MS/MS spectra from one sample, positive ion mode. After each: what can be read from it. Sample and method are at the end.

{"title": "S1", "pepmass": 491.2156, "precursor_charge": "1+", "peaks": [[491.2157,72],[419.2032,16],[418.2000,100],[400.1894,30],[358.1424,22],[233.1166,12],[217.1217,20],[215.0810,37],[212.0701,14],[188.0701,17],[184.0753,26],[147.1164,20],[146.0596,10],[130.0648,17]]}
Likely metal adduct ion. Retention 4.6 min.

{"title": "S2", "pepmass": 302.1479, "precursor_charge": "1+", "peaks": [[302.1495,8,"C16H20N3O3+ (precursor)"],[217.0964,35,"C12H13N2O2+ (C4H7NO lost)"],[190.1051,4],[189.1016,77,"C11H13N2O+"],[146.0959,6,"C10H12N+"],[132.0804,26,"C9H10N+"],[58.0652,100,"C3H8N+"]]}
C16H20N3O3+; most likely C16H19N3O3 as [M+H]+. No structure assigned. Retention 4.6 min.
Possible structures for C16H19N3O3 [M+H]+ (probability): 0.15 CC1C(=O)N(C)C(=Cc2ccccc2)C(=O)NCC(=O)N1C (in silico); 0.85 other

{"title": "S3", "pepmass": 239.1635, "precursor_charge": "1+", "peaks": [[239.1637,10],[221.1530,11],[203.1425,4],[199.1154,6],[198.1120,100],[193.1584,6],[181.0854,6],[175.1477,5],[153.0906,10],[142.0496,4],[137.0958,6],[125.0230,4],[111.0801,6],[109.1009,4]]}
Tentative composition C14H23O3+. Some main peaks are unassigned, so the spectrum may be mixed. Retention 4.6 min.

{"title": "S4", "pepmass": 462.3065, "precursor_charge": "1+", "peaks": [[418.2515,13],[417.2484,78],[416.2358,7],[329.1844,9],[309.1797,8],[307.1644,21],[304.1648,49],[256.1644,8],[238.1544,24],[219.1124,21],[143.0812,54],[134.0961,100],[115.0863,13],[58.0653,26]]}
Losses from the precursor: C2H7N to 417.2484. Small ions: 143.0812 C6H11N2O2+, 134.0961 C9H12N+, 115.0863 C5H11N2O+, 58.0653 C3H8N+. Formula candidates: C24H40N5O4+, score 0.33. Retention 4.6 min.

{"title": "S5", "pepmass": 361.1995, "precursor_charge": "1+", "peaks": [[361.1991,37,"C21H29O5+ (precursor)"],[343.1892,61,"C21H27O4+ (H2O lost)"],[325.1788,39,"C21H25O3+ (2 H2O lost)"],[315.1944,31,"C20H27O3+ (CH2O2 lost)"],[297.1839,25,"C20H25O2+ (CH2O2 + H2O lost)"],[203.1425,31,"C14H19O+"],[147.1164,23,"C11H15+"],[145.1008,26,"C11H13+"],[141.0543,21,"C7H9O3+"],[134.0961,100],[123.0437,53,"C7H7O2+"],[95.0853,23,"C7H11+"],[95.0489,28,"C6H7O+"],[58.0653,43]]}
The ion is C21H29O5+. Retention 4.6 min.

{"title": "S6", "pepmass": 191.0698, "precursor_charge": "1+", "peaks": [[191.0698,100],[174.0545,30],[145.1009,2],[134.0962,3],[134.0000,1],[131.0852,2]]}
The ion is C11H11O3+. This scan alone may not settle the call. Retention 4.6 min.

{"title": "S7", "pepmass": 445.2427, "precursor_charge": "1+", "peaks": [[445.2418,20,"C23H33N4O5+ (precursor)"],[427.2824,10],[409.2724,12],[402.2565,15],[401.2534,100,"C22H33N4O3+ (CO2 lost)"],[390.0704,8],[385.2303,7],[384.2270,42,"C22H30N3O3+ (CH3NO2 lost)"],[288.1586,28,"C17H22NO3+"],[166.0971,39,"C8H12N3O+"],[114.1023,14,"C5H12N3+"],[112.0867,17,"C5H10N3+"],[72.0807,14,"C4H10N+"],[70.0650,27,"C4H8N+"]]}
Tentative composition C23H33N4O5+. Retention 4.7 min.

{"title": "S8", "pepmass": 371.1087, "precursor_charge": "1+", "peaks": [[371.1090,100,"C18H20NaO7+ (precursor)"],[328.1223,1],[327.1194,13,"C17H20NaO5+ (CO2 lost)"],[269.1647,1],[228.1364,1],[147.0649,2,"C6H11O4+"],[129.0544,2,"C6H9O3+"],[123.0803,1,"C8H11O+"],[111.0439,1,"C6H7O2+"],[101.0596,1,"C5H9O2+"],[97.1010,1,"C7H13+"],[95.0853,1,"C7H11+"],[69.0698,1,"C5H9+"],[58.0652,1]]}
C18H20NaO7+; most likely C18H20O7 as [M+Na]+. No structure assigned. This scan alone may not settle the call. Retention 4.7 min.

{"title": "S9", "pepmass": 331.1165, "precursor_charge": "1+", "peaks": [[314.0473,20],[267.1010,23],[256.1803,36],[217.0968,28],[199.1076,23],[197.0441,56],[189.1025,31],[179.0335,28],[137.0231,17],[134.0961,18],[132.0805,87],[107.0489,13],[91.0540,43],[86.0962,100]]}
Losses from the precursor: CH2O2 + H2O to 267.1010. Small ions: 134.0961 C9H12N+, 132.0805 C9H10N+, 107.0489 C7H7O+, 91.0540 C7H7+, 86.0962 C5H12N+. Possible markers: 91.0540 (benzyl or tropylium), 86.0962 (leucine or isoleucine immonium). Retention 4.7 min.

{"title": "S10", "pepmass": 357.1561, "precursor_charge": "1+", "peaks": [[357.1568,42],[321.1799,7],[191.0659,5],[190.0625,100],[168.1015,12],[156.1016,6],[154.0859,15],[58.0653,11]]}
Small ions: 156.1016 C8H14NO2+, 154.0859 C8H12NO2+, 58.0653 C3H8N+. Formula candidates: C16H26N2O5P+, score 0.24. Retention 4.7 min.

{"title": "S11", "pepmass": 455.2771, "precursor_charge": "1+", "peaks": [[455.2771,100,"C28H39O5+ (precursor)"],[437.2704,82],[279.1386,36],[189.0908,37,"C12H13O2+"],[147.1165,55,"C11H15+"],[111.0802,77,"C7H11O+"],[107.0854,44,"C8H11+"],[105.0697,48,"C8H9+"],[97.0646,61,"C6H9O+"],[95.0853,40,"C7H11+"],[83.0853,45,"C6H11+"],[81.0697,41,"C6H9+"],[71.0491,58,"C4H7O+"],[69.0698,45,"C5H9+"]]}
The ion is C28H39O5+. Retention 4.7 min.

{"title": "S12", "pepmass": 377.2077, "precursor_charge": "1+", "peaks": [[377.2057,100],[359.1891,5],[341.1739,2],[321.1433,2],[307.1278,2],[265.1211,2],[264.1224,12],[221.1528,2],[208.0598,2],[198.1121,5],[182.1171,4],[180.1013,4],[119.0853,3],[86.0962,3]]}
Small ions: 119.0853 C9H11+, 86.0962 C5H12N+. Possible markers: 86.0962 (leucine or isoleucine immonium). Retention 4.7 min.

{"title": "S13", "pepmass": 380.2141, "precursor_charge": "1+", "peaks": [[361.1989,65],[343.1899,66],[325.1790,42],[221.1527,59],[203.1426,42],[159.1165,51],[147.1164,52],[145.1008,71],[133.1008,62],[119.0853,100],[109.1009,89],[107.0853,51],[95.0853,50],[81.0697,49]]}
The ion is C21H31O6+. What was isolated is the M+1 isotope of that ion. Retention 4.7 min.

{"title": "S14", "pepmass": 418.2219, "precursor_charge": "1+", "peaks": [[418.2206,56,"C23H32NO6+ (precursor)"],[400.2107,27,"C23H30NO5+ (H2O lost)"],[358.1638,16,"C20H24NO5+ (C3H8O lost)"],[304.1648,24],[238.1544,17],[233.1167,14,"C14H17O3+"],[219.1123,14],[212.0912,25,"C10H14NO4+"],[143.0812,59],[135.0996,13],[134.0961,100,"C9H12N+"],[115.0863,21],[86.0962,13,"C5H12N+"],[58.0653,31,"C3H8N+"]]}
Tentative composition C23H32NO6+. Retention 4.7 min.

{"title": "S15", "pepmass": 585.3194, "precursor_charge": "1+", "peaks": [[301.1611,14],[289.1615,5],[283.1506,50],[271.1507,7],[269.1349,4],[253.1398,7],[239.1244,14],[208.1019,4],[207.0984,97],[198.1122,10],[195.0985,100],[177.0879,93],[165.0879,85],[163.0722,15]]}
No confident match or formula. Retention 4.7 min.

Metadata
Source: Alternaria
Instrument: Q Exactive
Sample: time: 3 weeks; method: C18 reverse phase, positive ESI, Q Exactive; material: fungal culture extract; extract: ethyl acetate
Data set: Chemical and Genetic Fungal Diversity
Repository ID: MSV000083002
